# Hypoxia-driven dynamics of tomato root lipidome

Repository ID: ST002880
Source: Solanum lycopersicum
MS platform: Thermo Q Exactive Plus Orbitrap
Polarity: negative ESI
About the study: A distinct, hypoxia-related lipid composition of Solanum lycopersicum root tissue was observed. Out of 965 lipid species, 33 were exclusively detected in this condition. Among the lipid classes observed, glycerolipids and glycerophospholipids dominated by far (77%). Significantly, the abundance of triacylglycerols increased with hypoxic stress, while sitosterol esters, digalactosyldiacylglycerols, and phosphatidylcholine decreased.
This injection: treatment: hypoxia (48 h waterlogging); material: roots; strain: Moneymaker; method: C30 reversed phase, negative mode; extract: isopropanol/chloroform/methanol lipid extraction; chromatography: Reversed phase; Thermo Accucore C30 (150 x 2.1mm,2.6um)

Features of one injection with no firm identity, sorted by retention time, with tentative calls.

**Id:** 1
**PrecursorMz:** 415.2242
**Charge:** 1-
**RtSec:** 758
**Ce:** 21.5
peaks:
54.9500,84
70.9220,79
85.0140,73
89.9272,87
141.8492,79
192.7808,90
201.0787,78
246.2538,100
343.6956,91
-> Ion formula probably C23H31N2O5-. Another ion of the same compound would help confirm this. Much of the strong signal is not assigned to this ion.

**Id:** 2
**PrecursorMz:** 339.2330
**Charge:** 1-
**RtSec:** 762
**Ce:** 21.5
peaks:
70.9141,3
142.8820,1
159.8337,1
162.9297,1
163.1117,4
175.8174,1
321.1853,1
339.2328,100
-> Ion formula probably C23H31O2-.

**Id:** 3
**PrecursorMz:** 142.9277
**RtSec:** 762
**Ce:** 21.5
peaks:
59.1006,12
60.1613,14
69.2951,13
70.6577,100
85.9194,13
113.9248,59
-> Likely inorganic or metal-containing ion. A better scan would help confirm this. The spectrum may be mixed.

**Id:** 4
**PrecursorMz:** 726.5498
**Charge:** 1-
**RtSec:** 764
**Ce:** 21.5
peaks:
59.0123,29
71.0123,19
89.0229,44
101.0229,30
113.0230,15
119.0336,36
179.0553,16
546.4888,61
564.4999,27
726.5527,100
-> Ion formula probably C41H76NO9-.

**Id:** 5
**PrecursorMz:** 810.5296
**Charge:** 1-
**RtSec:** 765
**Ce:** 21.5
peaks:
90.0616,3
112.9842,11
279.2330,100 <C18H31O2->
548.3001,4 <C26H47NO9P->
764.4890,3
810.5294,54 <C44H77NO10P- precursor>
-> Probably PS 38:4, C44H78NO10P, as [M-H]-.

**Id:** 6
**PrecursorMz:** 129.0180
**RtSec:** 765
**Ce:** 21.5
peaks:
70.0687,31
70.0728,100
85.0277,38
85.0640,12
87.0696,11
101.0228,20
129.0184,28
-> Likely inorganic or metal-containing ion. A better scan would help confirm this. The spectrum may be mixed.

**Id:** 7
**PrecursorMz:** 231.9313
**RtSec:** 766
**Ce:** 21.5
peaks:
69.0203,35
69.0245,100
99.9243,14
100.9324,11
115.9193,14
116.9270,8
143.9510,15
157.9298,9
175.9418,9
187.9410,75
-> Likely inorganic or metal-containing ion.

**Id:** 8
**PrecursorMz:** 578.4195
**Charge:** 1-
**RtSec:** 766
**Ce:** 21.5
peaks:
78.0974,3
190.9855,4
196.0376,8 <C5H11NO5P->
234.8662,4
381.3738,79 <C25H49O2->
446.6938,4
578.4193,100 <C30H61NO7P- precursor>
-> Probably LPE 25:0, C30H62NO7P, as [M-H]-.

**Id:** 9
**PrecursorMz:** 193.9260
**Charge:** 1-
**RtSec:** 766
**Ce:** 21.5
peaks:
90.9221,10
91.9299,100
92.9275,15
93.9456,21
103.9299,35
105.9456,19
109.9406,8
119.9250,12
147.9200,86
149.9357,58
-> Likely inorganic or metal-containing ion.

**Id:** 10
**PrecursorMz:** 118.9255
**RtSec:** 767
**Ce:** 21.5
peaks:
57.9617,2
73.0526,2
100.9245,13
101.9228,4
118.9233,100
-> Likely inorganic or metal-containing ion. The spectrum may be mixed.

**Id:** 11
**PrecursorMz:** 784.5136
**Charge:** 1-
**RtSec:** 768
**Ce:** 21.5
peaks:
255.2327,31 <C16H31O2->
277.2172,100 <C18H29O2->
524.2996,5 <C24H47NO9P->
738.4717,5 <C40H69NO9P->
784.5130,74 <C42H75NO10P- precursor>
-> Probably PS 36:3, C42H76NO10P, as [M-H]-.

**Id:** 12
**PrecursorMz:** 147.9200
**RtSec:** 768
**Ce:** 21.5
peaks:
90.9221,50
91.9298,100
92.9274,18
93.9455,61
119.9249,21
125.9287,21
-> Likely inorganic or metal-containing ion.

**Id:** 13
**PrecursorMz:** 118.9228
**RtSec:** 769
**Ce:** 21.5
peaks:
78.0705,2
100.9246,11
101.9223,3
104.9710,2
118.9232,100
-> Likely inorganic or metal-containing ion. The spectrum may be mixed.

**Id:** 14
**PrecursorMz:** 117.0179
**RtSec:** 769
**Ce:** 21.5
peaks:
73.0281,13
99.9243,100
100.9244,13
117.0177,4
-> Likely inorganic or metal-containing ion. The spectrum may be mixed.

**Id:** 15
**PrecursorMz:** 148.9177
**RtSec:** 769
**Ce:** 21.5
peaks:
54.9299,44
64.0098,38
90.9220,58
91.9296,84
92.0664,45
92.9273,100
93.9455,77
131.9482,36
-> Likely inorganic or metal-containing ion. The spectrum may be mixed.
